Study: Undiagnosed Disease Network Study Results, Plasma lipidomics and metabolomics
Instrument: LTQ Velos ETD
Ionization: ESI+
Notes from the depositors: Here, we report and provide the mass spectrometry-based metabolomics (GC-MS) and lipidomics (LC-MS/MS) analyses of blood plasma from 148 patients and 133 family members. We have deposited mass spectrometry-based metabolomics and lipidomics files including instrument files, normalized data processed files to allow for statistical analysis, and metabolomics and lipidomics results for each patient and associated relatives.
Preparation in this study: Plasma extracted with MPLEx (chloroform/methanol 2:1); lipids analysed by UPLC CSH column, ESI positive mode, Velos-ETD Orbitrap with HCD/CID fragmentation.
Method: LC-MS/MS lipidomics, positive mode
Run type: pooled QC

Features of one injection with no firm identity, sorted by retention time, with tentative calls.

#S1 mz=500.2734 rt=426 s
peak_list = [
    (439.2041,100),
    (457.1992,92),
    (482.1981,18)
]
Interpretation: Composition C23H44NNaO7P+; not identified further. A better scan would help confirm this. Much of the strong signal is not assigned to this ion.

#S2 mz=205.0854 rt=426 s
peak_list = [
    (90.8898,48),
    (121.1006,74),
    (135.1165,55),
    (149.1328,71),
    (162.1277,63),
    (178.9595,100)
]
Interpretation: Ion formula probably C12H13O3+. A better scan would help confirm this.

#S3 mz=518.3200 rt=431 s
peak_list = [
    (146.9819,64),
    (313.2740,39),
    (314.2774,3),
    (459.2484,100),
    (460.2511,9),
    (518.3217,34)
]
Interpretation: A weak lead: LPC 16:0, C24H50NO7P, [M+Na]+. Estimated probability 0.64.
Fragment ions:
- 518.3217 = C24H50NNaO7P+ precursor
- 459.2484 = C21H41NaO7P+ loss of C3H9N
- 313.2740 = C19H37O3+
- 146.9819 = C2H5NaO4P+
